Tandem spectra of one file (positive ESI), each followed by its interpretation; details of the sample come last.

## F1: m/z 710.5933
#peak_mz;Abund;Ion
317.248;999;C21H33O2+
313.274;414;C19H37O3+
335.258;375;C21H35O3+
647.525;365;C40H71O6+
165.128;223;C11H17O+
391.285;140;
629.517;134;C40H69O5+
289.253;130;C20H33O+
409.295;114;C24H41O5+
95.086;87;C7H11+
81.070;46;C6H9+
161.133;41;C12H17+
109.065;39;
317.285;34;
Assignment: Tentative composition C42H80NO7+. RT 396 s.

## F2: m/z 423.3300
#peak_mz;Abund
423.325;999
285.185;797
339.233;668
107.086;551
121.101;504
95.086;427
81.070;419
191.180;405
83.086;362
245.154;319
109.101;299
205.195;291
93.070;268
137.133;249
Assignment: Small ions: 137.133 C10H17+, 109.101 C8H13+, 107.086 C8H11+, 95.086 C7H11+, 93.070 C7H9+, 83.086 C6H11+, 81.070 C6H9+. RT 327 s.

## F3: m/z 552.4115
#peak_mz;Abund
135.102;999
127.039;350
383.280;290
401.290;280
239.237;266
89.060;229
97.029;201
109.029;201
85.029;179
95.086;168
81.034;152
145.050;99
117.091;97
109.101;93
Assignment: Small ions: 135.102 C6H15O3+, 127.039 C6H7O3+, 117.091 C6H13O2+, 109.101 C8H13+, 109.029 C6H5O2+, 97.029 C5H5O2+, 95.086 C7H11+, 89.060 C4H9O2+, 85.029 C4H5O2+, 81.034 C5H5O+. Possible markers: 89.060 (polyethylene glycol unit). RT 338 s.

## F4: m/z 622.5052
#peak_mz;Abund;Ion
219.175;999;C15H23O+
587.467;627;C37H63O5+
313.274;417;C19H37O3+
275.201;225;C18H27O2+
349.238;124;C21H33O4+
91.054;118;C7H7+
119.086;115;C9H11+
81.070;105;C6H9+
133.101;105;C10H13+
105.070;102;C8H9+
95.086;96;C7H11+
131.086;95;C10H11+
107.086;92;C8H11+
145.101;81;C11H13+
Assignment: Tentative composition C37H68NO6+. RT 386 s.

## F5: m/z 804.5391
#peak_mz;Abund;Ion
726.506;999;C40H73NO8P+
184.073;834;C5H15NO4P+
89.060;600;
786.537;457;
133.086;293;
480.315;116;
86.097;100;C5H12N+
229.196;94;C17H25+
149.097;94;C10H13O+
121.101;91;
366.316;90;C26H40N+
95.049;86;C6H7O+
133.101;86;C10H13+
159.117;83;C12H15+
Assignment: Tentative composition C42H79NO11P+. RT 336 s.

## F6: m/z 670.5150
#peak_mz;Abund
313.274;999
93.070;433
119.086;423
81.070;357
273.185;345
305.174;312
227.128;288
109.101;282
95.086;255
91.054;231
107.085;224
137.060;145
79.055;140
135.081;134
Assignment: Small ions: 135.081 C9H11O+, 119.086 C9H11+, 109.101 C8H13+, 107.085 C8H11+, 95.086 C7H11+, 93.070 C7H9+, 91.054 C7H7+, 81.070 C6H9+, 79.055 C6H7+. Possible markers: 91.054 (benzyl or tropylium). Candidate ion formulas, none certain: C40H68N3O5+ (score 0.12, explains 100%). RT 359 s.

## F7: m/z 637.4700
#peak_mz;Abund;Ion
313.274;999;C19H37O3+
289.180;936;C18H25O3+
81.070;412;C6H9+
109.065;369;C7H9O+
619.456;362;C37H63O7+
95.086;308;C7H11+
233.155;284;C15H21O2+
363.217;258;C21H31O5+
307.190;208;C18H27O4+
159.081;202;C11H11O+
271.169;187;C18H23O2+
601.450;187;
381.228;171;C21H33O6+
109.101;164;C8H13+
Assignment: Tentative composition C37H65O8+. RT 357 s.

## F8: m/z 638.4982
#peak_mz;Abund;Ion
273.185;999;C18H25O2+
227.128;638;C12H19O4+
585.453;579;C37H61O5+
313.274;554;C19H37O3+
347.221;463;C21H31O4+
131.086;266;C10H11+
81.070;223;C6H9+
119.086;220;C9H11+
95.086;176;C7H11+
91.054;172;C7H7+
147.080;170;C10H11O+
143.086;155;C11H11+
97.101;93;C7H13+
107.086;89;C8H11+
Assignment: Tentative composition C37H68NO7+. This ion alone may not settle the call. RT 359 s.

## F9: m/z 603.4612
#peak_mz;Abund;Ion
273.185;999;C18H25O2+
313.274;792;C19H37O3+
347.221;355;C21H31O4+
217.160;304;C15H21O+
147.081;292;C10H11O+
131.086;279;C10H11+
81.070;242;C6H9+
119.086;237;C9H11+
109.065;223;C7H9O+
91.054;222;C7H7+
585.450;209;C37H61O5+
161.097;199;C11H13O+
117.070;190;C9H9+
135.081;186;C9H11O+
Assignment: Tentative composition C37H63O6+. RT 356 s.

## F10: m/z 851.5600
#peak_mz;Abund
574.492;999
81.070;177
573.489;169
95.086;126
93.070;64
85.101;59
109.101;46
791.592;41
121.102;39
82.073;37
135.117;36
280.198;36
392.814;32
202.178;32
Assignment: Small ions: 95.086 C7H11+, 93.070 C7H9+, 85.101 C6H13+, 81.070 C6H9+. RT 336 s.

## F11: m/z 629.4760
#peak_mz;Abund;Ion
219.175;999;C15H23O+
337.274;633;C21H37O3+
611.467;304;C39H63O5+
81.070;204;C6H9+
95.086;179;C7H11+
275.201;139;C18H27O2+
93.070;139;C7H9+
133.102;132;C10H13+
91.055;109;C7H7+
109.101;76;C8H13+
107.086;74;C8H11+
131.085;69;C10H11+
105.070;69;C8H9+
119.086;53;C9H11+
Assignment: Tentative composition C39H65O6+. This ion alone may not settle the call. RT 370 s.

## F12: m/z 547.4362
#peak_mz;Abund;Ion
547.436;999;C34H59O5+ (precursor)
81.070;688;C6H9+
95.086;670;C7H11+
93.070;471;C7H9+
79.054;376;C6H7+
91.054;371;C7H7+
121.101;340;
109.101;301;C8H13+
107.086;301;C8H11+
119.086;296;C9H11+
85.102;238;C6H13+
217.160;232;C15H21O+
133.102;232;C10H13+
117.070;220;C9H9+
Assignment: Tentative composition C34H59O5+. RT 369 s.

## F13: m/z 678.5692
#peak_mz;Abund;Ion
219.175;999;C15H23O+
615.500;574;C39H67O5+
341.305;469;C21H41O3+
275.201;125;C18H27O2+
119.086;91;C9H11+
159.117;80;C12H15+
81.070;73;C6H9+
93.070;71;C7H9+
608.222;56;
109.102;56;C8H13+
Assignment: Ion C41H76NO6+, likely [M+NH4]+ of C41H72O6; structure open. RT 412 s.

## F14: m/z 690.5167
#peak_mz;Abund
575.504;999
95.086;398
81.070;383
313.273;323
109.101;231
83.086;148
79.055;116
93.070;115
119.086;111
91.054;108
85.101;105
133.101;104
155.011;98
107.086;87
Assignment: Small ions: 133.101 C10H13+, 119.086 C9H11+, 109.101 C8H13+, 107.086 C8H11+, 95.086 C7H11+, 93.070 C7H9+, 91.054 C7H7+, 85.101 C6H13+, 83.086 C6H11+, 81.070 C6H9+, 79.055 C6H7+. RT 339 s.

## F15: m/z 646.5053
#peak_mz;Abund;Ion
335.259;999;C21H35O3+
259.206;694;C18H27O+
81.070;573;C6H9+
95.086;560;C7H11+
133.101;532;C10H13+
93.070;501;C7H9+
333.243;474;C21H33O3+
119.086;452;C9H11+
105.070;437;C8H9+
147.117;430;C11H15+
121.101;428;
107.086;371;C8H11+
79.055;365;C6H7+
135.117;360;C10H15+
Assignment: Tentative composition C39H68NO6+. RT 359 s.

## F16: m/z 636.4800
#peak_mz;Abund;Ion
289.180;999;C18H25O3+
601.448;503;C37H61O6+
313.273;473;C19H37O3+
363.217;239;C21H31O5+
271.170;234;C18H23O2+
159.081;210;C11H11O+
233.154;179;C15H21O2+
215.144;117;C15H19O+
189.128;96;C13H17O+
81.070;85;C6H9+
95.086;83;C7H11+
119.086;51;C9H11+
135.080;49;C9H11O+
109.101;49;C8H13+
Assignment: Tentative composition C37H66NO7+. RT 361 s.

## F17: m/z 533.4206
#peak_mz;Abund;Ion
221.154;999;C14H21O2+
533.421;651;C33H57O5+ (precursor)
179.143;584;C12H19O+
105.070;413;C8H9+
95.086;361;C7H11+
81.070;338;C6H9+
95.049;327;C6H7O+
161.133;281;C12H17+
93.070;277;C7H9+
91.054;268;C7H7+
107.049;256;C7H7O+
119.086;222;C9H11+
107.085;207;C8H11+
109.101;190;C8H13+
Assignment: Tentative composition C33H57O5+. RT 366 s.

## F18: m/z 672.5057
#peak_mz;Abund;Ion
313.274;999;C19H37O3+
81.070;756;C6H9+
109.065;659;C7H9O+
95.086;353;C7H11+
79.055;280;C6H7+
273.185;280;C18H25O2+
109.101;238;C8H13+
93.070;229;C7H9+
91.054;206;C7H7+
95.049;203;C6H7O+
121.101;190;
83.086;178;C6H11+
97.065;157;C6H9O+
119.086;153;C9H11+
Assignment: Ion C37H70NO9+, likely [M+NH4]+ of C37H66O9; structure open. RT 353 s.

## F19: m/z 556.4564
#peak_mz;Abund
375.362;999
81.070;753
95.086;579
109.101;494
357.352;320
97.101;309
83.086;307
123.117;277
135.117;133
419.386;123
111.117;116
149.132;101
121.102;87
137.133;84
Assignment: Small ions: 149.132 C11H17+, 137.133 C10H17+, 135.117 C10H15+, 123.117 C9H15+, 111.117 C8H15+, 109.101 C8H13+, 97.101 C7H13+, 95.086 C7H11+, 83.086 C6H11+, 81.070 C6H9+. RT 386 s.

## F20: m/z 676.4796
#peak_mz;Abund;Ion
219.175;999;C15H23O+
547.475;527;
81.070;397;C6H9+
95.086;390;C7H11+
119.086;365;C9H11+
133.101;300;C10H13+
93.070;296;C7H9+
275.199;280;C18H27O2+
91.054;274;C7H7+
107.086;257;C8H11+
79.054;256;C6H7+
131.086;255;C10H11+
105.070;254;C8H9+
121.101;232;
Assignment: Tentative composition C39H66NO8+. RT 341 s.

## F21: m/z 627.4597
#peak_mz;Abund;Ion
627.461;999;C37H64NaO6+ (precursor)
315.193;300;C18H28NaO3+
371.219;197;C21H32NaO4+
304.263;47;
313.276;34;
392.151;30;
250.038;28;
161.077;28;
216.114;24;
330.182;23;
169.193;21;
93.985;20;
Assignment: Tentative composition C37H64NaO6+. RT 387 s.

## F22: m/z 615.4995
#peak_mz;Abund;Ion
219.175;999;C15H23O+
615.498;400;C39H67O5+ (precursor)
81.070;227;C6H9+
275.200;210;C18H27O2+
91.054;191;C7H7+
95.086;189;C7H11+
93.070;177;C7H9+
131.086;150;C10H11+
119.085;144;C9H11+
105.070;132;C8H9+
133.101;118;C10H13+
79.054;80;C6H7+
145.102;70;C11H13+
107.086;63;C8H11+
Assignment: Tentative composition C39H67O5+. RT 413 s.

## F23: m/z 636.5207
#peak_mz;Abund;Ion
219.175;999;C15H23O+
587.468;515;C37H63O5+
313.273;364;C19H37O3+
275.200;245;C18H27O2+
349.237;104;C21H33O4+
131.086;101;C10H11+
81.070;96;C6H9+
145.101;85;C11H13+
119.086;85;C9H11+
95.086;84;C7H11+
133.101;77;C10H13+
105.070;65;C8H9+
91.054;57;C7H7+
93.070;55;C7H9+
Assignment: Ion C38H70NO6+, likely [M+NH4]+ of C38H66O6; structure open. RT 387 s.

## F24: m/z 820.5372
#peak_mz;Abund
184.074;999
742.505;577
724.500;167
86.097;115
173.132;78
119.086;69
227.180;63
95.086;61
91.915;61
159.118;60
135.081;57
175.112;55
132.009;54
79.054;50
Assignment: Small ions: 173.132 C13H17+, 159.118 C12H15+, 135.081 C9H11O+, 119.086 C9H11+, 95.086 C7H11+, 86.097 C5H12N+. RT 313 s.

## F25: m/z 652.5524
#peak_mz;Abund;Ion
341.306;999;C21H41O3+
259.206;848;C18H27O+
333.242;433;C21H33O3+
241.195;337;C18H25+
147.117;332;C11H15+
133.101;286;C10H13+
95.086;234;C7H11+
119.086;211;C9H11+
81.070;207;C6H9+
159.117;206;C12H15+
161.132;197;C12H17+
135.117;172;C10H15+
109.101;171;C8H13+
93.070;165;C7H9+
Assignment: Tentative composition C39H74NO6+. RT 408 s.

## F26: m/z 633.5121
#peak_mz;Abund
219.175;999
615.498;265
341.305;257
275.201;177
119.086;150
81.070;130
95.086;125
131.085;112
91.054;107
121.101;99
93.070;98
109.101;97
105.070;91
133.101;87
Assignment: Candidate ion formulas, none certain: C39H69O6+ (score 0.78, explains 100%). If right, neutral C39H68O6, [M+H]+. Under C39H69O6+: main product ions: 615.498 C39H67O5+, 341.305 C21H41O3+, 275.201 C18H27O2+, 219.175 C15H23O+, 133.101 C10H13+, 131.085 C10H11+, 119.086 C9H11+, 109.101 C8H13+, 105.070 C8H9+, 95.086 C7H11+, 93.070 C7H9+, 91.054 C7H7+, 81.070 C6H9+. RT 412 s.

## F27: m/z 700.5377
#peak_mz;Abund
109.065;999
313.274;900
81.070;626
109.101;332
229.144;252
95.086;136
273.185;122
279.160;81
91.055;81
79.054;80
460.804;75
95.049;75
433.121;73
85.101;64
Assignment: Candidate ion formulas, none certain: C39H74NO9+ (score 0.73, explains 83%). If right, neutral C39H73NO9, [M+H]+. Under C39H74NO9+: main product ions: 313.274 C19H37O3+, 279.160 C16H23O4+, 273.185 C18H25O2+, 229.144 C12H21O4+, 109.101 C8H13+, 109.065 C7H9O+, 95.086 C7H11+, 95.049 C6H7O+, 91.055 C7H7+, 85.101 C6H13+, 81.070 C6H9+, 79.054 C6H7+. RT 353 s.

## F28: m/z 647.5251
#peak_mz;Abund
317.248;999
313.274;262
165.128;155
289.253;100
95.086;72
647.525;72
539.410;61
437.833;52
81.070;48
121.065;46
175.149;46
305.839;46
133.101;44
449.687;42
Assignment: Candidate ion formulas, none certain: C40H71O6+ (score 0.84, explains 75%). If right, neutral C40H70O6, [M+H]+. Under C40H71O6+: peaks explained: 317.248 C21H33O2+, 313.274 C19H37O3+, 289.253 C20H33O+, 175.149 C13H19+, 165.128 C11H17O+, 133.101 C10H13+, 121.065 C8H9O+, 95.086 C7H11+, 81.070 C6H9+. RT 397 s.

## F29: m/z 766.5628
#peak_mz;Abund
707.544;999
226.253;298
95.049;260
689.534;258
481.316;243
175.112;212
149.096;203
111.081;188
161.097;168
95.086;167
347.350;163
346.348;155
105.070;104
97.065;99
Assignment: Small ions: 105.070 C8H9+, 97.065 C6H9O+, 95.086 C7H11+, 95.049 C6H7O+. RT 392 s.

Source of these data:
Species: Cucumis melo
Acquired on: Q Exactive
Preparation in this study: Melon root extracts analysed by LC-MS/MS on a Q Exactive; root sections start, middle and end sampled 5 days after bacterization.
Material: root, middle section
Time: 5 days
Project: bacterized roots
